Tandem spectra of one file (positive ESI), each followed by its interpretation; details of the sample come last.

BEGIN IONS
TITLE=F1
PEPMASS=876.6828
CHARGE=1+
184.0317 100
311.2770 9
526.3399 23 C29H51O6P+•
590.5225 6
816.6145 6
817.6796 3
END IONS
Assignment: Tentatively the lipid PC O-44:6 (C52H94NO7P, [M+H]+). This scan alone may not settle the call. Confidence 0.64. Retention 23.8 min.

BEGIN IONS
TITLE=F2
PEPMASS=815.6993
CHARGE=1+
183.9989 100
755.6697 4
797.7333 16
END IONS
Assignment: Best ion formula, uncertain: C47H96N2O6P+. Retention 23.8 min.

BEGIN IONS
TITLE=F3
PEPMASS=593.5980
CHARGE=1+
309.3274 27 C20H41N2+
310.3110 100 C20H40NO+
311.3145 11
327.3375 49 C20H43N2O+
328.3409 6
END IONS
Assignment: Likely CCCCCCCCCCCCCCCCCC(=O)NCCNC(=O)CCCCCCCCCCCCCCCCC or a close isomer (C38H76N2O2, [M+H]+). Class: Fatty Acyls. Confidence 0.75. Retention 23.9 min.
Ranked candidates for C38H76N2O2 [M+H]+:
- CCCCCCCCCCCCCCCCCC(=O)NCCNC(=O)CCCCCCCCCCCCCCCCC 0.75
- something else 0.25

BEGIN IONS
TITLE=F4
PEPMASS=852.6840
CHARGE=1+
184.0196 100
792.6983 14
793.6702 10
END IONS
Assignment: Best ion formula, uncertain: C50H95NO7P+. This scan alone may not settle the call. Retention 24.0 min.

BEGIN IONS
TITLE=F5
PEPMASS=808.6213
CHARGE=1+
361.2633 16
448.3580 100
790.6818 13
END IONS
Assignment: The ion is C47H87NO7P+. This scan alone may not settle the call. Retention 24.1 min.

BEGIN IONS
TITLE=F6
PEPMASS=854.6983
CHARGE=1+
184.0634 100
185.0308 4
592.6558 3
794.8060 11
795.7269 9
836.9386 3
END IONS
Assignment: Best ion formula, uncertain: C50H97NO7P+. This scan alone may not settle the call. Retention 24.1 min.

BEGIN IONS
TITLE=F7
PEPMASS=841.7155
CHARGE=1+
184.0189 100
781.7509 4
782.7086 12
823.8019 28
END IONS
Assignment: Best ion formula, uncertain: C49H98N2O6P+. This scan alone may not settle the call. Retention 24.1 min.

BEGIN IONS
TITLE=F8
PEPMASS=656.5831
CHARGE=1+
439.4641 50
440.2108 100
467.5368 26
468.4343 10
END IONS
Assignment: The ion is C39H78NO6+. This scan alone may not settle the call. Some main peaks are unassigned, so the spectrum may be mixed. Retention 24.3 min.

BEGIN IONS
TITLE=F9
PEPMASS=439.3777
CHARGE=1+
95.0853 85 C7H11+
97.1010 12 C7H13+
109.1012 65 C8H13+
111.1167 4 C8H15+
123.1169 21 C9H15+
137.1326 9 C10H17+
155.1432 21 C10H19O+
165.1640 9 C12H21+
183.1746 49 C12H23O+
211.2058 8 C14H27O+
439.3788 100 C27H51O4+ precursor
END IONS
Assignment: Best ion formula, uncertain: C27H51O4+. Class: Glycerolipids. Confidence 0.80. Retention 24.4 min.

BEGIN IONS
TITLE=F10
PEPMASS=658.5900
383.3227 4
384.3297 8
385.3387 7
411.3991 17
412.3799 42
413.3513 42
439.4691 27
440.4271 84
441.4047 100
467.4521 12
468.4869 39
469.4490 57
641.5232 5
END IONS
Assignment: Best ion formula, uncertain: C39H78NO6+. The selected precursor is its M+2 isotope peak. Retention 24.4 min.

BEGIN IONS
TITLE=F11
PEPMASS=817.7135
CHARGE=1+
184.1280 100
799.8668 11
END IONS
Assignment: Best ion formula, uncertain: C47H98N2O6P+. This scan alone may not settle the call. Some main peaks are unassigned, so the spectrum may be mixed. Retention 24.5 min.

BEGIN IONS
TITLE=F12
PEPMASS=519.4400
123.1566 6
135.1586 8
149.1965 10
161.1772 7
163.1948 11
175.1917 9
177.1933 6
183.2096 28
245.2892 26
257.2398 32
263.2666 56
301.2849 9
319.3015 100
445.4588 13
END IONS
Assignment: The ion is C33H59O4+. This scan alone may not settle the call. Retention 24.6 min.

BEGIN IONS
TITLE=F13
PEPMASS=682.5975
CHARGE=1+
383.3885 100 C25H51O2+
465.4607 64
493.4857 20
521.5197 32
665.6555 18
END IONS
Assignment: The ion is C41H80NO6+. Class: Glycerolipids. This scan alone may not settle the call. Confidence 0.97. Retention 24.6 min.

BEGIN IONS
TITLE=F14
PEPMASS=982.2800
281.0571 73
282.0859 28
283.0550 25
341.0453 25
355.0593 64
356.1124 25 C19H18NO6+
357.1499 27 C24H21O3+
429.0646 100 C17H17O13+
430.0925 59 C24H16NO7+
431.0869 73
503.1404 71 C21H27O14+
504.1130 59 C23H22NO12+
505.1211 79
965.2708 26
END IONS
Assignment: Best ion formula, uncertain: C43H52NO25+. This scan alone may not settle the call. Confidence 0.75. Retention 24.7 min.

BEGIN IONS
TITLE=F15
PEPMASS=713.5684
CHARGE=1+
95.0854 1 C7H11+
127.1119 1 C8H15O+
303.2307 1
411.3474 15 C25H47O4+
433.3297 12
463.3788 7 C29H51O4+
485.3611 7 C29H50NaO4+
491.4105 6 C31H55O4+
513.3922 6 C31H54NaO4+
519.4418 6 C33H59O4+ loss of C10H19NaO2
541.4234 5 C33H58NaO4+ loss of C10H20O2
547.4732 4 C35H63O4+ loss of C8H15NaO2
569.4551 4 C35H62NaO4+ loss of C8H16O2
713.5697 100 C43H78NaO6+ precursor
END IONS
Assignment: Best ion formula, uncertain: C43H78NaO6+. Retention 24.7 min.

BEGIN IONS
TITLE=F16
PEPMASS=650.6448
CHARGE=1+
266.2847 17 C18H36N+
284.2953 35 C18H38NO+
302.3058 8 C18H40NO2+
366.3738 3
614.6247 7 C42H80NO+ loss of 2 H2O
632.6353 100 C42H82NO2+ loss of H2O
650.6465 3 C42H84NO3+ precursor
END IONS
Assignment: Tentatively the lipid Cer 42:1;O2 (C42H83NO3, [M+H]+). Confidence 0.67. Retention 24.8 min.

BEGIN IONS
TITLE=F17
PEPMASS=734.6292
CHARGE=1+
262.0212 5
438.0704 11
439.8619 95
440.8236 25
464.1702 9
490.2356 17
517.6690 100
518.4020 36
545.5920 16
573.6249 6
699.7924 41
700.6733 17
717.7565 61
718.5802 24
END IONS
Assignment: The ion is C45H84NO6+. This scan alone may not settle the call. Some main peaks are unassigned, so the spectrum may be mixed. Retention 24.8 min.

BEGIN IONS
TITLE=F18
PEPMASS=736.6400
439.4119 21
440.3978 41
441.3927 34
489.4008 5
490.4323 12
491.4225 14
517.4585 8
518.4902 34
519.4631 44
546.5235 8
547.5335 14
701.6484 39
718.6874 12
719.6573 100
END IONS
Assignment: Best ion formula, uncertain: C43H87NNaO6+. Another ion of the same compound would help confirm this. Retention 24.8 min.

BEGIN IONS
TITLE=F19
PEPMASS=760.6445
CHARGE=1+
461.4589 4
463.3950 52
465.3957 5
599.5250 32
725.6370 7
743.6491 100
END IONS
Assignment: Best ion formula, uncertain: C47H86NO6+. This scan alone may not settle the call. Retention 24.9 min.

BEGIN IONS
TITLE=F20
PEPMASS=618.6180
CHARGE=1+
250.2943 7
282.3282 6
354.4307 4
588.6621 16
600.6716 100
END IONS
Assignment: Reads as inorganic or metal-containing ion. Confidence 0.80. Retention 25.0 min.

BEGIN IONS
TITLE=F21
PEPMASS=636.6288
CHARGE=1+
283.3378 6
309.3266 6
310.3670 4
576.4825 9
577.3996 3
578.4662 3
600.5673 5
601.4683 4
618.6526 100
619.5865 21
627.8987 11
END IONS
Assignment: Best ion formula, uncertain: C41H82NO3+. This scan alone may not settle the call. Retention 25.0 min.

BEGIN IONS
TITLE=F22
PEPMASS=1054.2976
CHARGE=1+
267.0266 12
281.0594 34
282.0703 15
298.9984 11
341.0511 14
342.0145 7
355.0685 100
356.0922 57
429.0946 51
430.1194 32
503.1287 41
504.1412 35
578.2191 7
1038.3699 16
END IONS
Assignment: Reads as siloxane background ion. This scan alone may not settle the call. Confidence 0.93. Retention 25.1 min.

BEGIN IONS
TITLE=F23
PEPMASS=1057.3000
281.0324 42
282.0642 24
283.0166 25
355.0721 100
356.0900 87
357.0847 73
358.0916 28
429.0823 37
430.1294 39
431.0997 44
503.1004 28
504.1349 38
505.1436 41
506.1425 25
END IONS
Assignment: Reads as siloxane background ion. This scan alone may not settle the call. Confidence 0.93. Retention 25.1 min.

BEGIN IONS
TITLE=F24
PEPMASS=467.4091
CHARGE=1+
95.0854 43 C7H11+
97.1011 8 C7H13+
109.1012 30 C8H13+
111.1169 5 C8H15+
123.1170 13 C9H15+
137.1328 8 C10H17+
151.1481 1
155.1433 13 C10H19O+
165.1641 3 C12H21+
183.1747 18 C12H23O+
193.1955 3 C14H25+
211.2062 13 C14H27O+
239.2375 4 C16H31O+
467.4100 100 C29H55O4+ precursor
END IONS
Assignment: Best ion formula, uncertain: C29H55O4+. Class: Glycerolipids. Confidence 0.66. Retention 25.2 min.

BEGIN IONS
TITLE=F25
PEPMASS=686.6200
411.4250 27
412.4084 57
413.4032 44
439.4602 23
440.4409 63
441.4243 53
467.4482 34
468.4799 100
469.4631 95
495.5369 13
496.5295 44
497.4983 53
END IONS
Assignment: Best ion formula, uncertain: C41H82NO6+. The selected precursor is its M+2 isotope peak. Retention 25.2 min.

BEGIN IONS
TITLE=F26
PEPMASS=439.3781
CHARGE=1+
95.0853 75 C7H11+
97.1010 10 C7H13+
109.1012 49 C8H13+
111.1167 4 C8H15+
123.1169 17 C9H15+
137.1326 10 C10H17+
155.1432 21 C10H19O+
165.1639 8 C12H21+
183.1746 42 C12H23O+
211.2060 8 C14H27O+
327.0785 2
383.1413 4
439.3788 100 C27H51O4+ precursor
END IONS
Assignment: Best ion formula, uncertain: C27H51O4+. Class: Glycerolipids. Possibly formed in the source. Confidence 0.80. Retention 25.2 min.

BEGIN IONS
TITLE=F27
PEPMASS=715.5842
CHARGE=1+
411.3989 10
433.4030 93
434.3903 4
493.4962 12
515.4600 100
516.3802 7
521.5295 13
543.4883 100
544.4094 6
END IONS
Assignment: The ion is C43H80NaO6+. This scan alone may not settle the call. Retention 25.3 min.

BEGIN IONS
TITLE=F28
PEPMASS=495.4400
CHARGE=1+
95.0854 59 C7H11+
96.0888 7
97.1010 15 C7H13+
109.1012 34 C8H13+
111.1167 7 C8H15+
121.1013 7 C9H13+
123.1170 15 C9H15+
135.1171 7 C10H15+
137.1326 10 C10H17+
155.1432 24 C10H19O+
156.1465 10
183.1746 17 C12H23O+
239.2375 9 C16H31O+
495.4406 100 C31H59O4+ precursor
END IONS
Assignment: Best ion formula, uncertain: C31H59O4+. Retention 25.3 min.

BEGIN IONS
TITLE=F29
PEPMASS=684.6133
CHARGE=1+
383.3521 22 C24H47O3+
411.4013 100
439.4522 67 C29H59O2+
467.4478 86 C30H59O3+
495.5255 68
523.5219 26 C38H67+ loss of C3H15NO6
END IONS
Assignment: Best ion formula, uncertain: C41H82NO6+. Confidence 0.59. Retention 25.3 min.

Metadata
Source: Homo sapiens
Acquired on: LTQ Velos ETD
Method: LC-MS/MS lipidomics positive mode
Material: blood plasma
Clinical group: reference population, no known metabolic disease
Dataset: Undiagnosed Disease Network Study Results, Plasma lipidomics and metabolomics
